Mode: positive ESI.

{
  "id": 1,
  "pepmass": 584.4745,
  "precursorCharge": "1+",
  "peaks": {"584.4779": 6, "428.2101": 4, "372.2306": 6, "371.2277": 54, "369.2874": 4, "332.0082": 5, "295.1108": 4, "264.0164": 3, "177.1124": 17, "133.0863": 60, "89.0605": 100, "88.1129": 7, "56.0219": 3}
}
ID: Tentatively CCCCCCCCCCCCCCOCCOCCOCCOCCOCCOCCOCCOCCO or a related isomer (C30H62O9, [M+NH4]+). Class: Organooxygen compounds. Retention time: 2.1 min.
Chance of each structure for C30H62O9 [M+NH4]+: CCCCCCCCCCCCCCOCCOCCOCCOCCOCCOCCOCCOCCO 59% | other 41%
Annotated peaks: m/z 584.4779 C30H66NO9+ precursor | m/z 177.1124 C8H17O4+ | m/z 133.0863 C6H13O3+ | m/z 89.0605 C4H9O2+

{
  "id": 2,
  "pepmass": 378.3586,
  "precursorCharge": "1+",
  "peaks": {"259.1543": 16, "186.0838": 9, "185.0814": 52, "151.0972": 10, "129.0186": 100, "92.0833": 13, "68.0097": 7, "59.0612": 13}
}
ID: Ion formula probably C21H48NO4+. Retention time: 2.1 min.

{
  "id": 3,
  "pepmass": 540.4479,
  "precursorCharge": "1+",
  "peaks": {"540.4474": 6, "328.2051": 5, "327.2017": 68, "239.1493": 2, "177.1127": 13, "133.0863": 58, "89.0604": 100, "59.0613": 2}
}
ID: Tentatively CCCCCCCCCCCCCCOCCOCCOCCOCCOCCOCCOCCO or a related isomer (C28H58O8, [M+NH4]+). Class: Organooxygen compounds. Retention time: 2.2 min.
Chance of each structure for C28H58O8 [M+NH4]+: CCCCCCCCCCCCCCOCCOCCOCCOCCOCCOCCOCCO 60% | other 40%
Annotated peaks: m/z 540.4474 C28H62NO8+ precursor | m/z 327.2017 C14H31O8+

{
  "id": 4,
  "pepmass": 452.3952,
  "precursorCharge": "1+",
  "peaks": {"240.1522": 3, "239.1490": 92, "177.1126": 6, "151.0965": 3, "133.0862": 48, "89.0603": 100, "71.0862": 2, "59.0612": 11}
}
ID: Likely CCCCCCCCCCCCCCOCCOCCOCCOCCOCCO or a close isomer (C24H50O6, [M+NH4]+). Class: Organooxygen compounds. Retention time: 2.3 min.
Chance of each structure for C24H50O6 [M+NH4]+: CCCCCCCCCCCCCCOCCOCCOCCOCCOCCO 74% | other 26%
Annotated peaks: m/z 239.1490 C10H23O6+

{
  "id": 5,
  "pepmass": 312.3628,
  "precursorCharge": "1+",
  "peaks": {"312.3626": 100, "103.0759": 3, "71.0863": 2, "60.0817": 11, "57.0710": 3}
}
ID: Composition C21H46N+; not identified further. Class: Organonitrogen compounds. Retention time: 2.2 min.
Chance of each structure for C21H46N [M]+: trimethyl(octadecyl)azanium, CCCCCCCCCCCCCCCCCC[N+](C)(C)C 30% | trimethyl(16-methylheptadecyl)azanium, CC(C)CCCCCCCCCCCCCCC[N+](C)(C)C 3% | other 67%
Annotated peaks: m/z 312.3626 C21H46N+ precursor | m/z 71.0863 C5H11+ | m/z 60.0817 C3H10N+ | m/z 57.0710 C4H9+

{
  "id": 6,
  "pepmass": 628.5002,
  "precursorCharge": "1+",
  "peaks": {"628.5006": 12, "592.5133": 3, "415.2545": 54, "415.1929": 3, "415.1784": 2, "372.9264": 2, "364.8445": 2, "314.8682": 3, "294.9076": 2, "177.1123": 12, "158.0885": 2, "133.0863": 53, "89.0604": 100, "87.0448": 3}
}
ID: Tentatively CCCCCCCCCCCCCCOCCOCCOCCOCCOCCOCCOCCOCCOCCO or a related isomer (C32H66O10, [M+NH4]+). Retention time: 2.1 min.
Chance of each structure for C32H66O10 [M+NH4]+: CCCCCCCCCCCCCCOCCOCCOCCOCCOCCOCCOCCOCCOCCO 65% | other 35%
Annotated peaks: m/z 628.5006 C32H70NO10+ precursor | m/z 415.2545 C18H39O10+ | m/z 177.1123 C8H17O4+ | m/z 133.0863 C6H13O3+ | m/z 89.0604 C4H9O2+

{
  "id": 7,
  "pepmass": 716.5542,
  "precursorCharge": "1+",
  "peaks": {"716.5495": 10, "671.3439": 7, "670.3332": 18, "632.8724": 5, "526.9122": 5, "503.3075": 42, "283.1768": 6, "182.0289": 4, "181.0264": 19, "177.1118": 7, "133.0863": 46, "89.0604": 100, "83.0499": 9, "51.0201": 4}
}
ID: Ion C36H78NO12+, likely [M+NH4]+ of C36H74O12; structure open. Class: Organooxygen compounds. This scan alone may not settle the call. Retention time: 2.1 min.
Chance of each structure for C36H74O12 [M+NH4]+: CCCCCCCCCCCCCCOCCOCCOCCOCCOCCOCCOCCOCCOCCOCCOCCO 45% | other 55%
Annotated peaks: m/z 716.5495 C36H78NO12+ precursor | m/z 503.3075 C22H47O12+ | m/z 283.1768 C12H27O7+ | m/z 133.0863 C6H13O3+ | m/z 89.0604 C4H9O2+ | m/z 83.0499 C5H7O+

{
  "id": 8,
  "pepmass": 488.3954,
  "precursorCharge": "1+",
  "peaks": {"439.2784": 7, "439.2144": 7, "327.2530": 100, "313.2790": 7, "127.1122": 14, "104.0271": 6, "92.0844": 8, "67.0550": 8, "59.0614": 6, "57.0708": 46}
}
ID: Ion formula probably C27H54NO6+. Retention time: 2.1 min.

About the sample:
Organism or sample type: Homo sapiens
Run details: extract: chloroform/methanol (2:1); method: positive mode (ESI+); material: plasma
Title: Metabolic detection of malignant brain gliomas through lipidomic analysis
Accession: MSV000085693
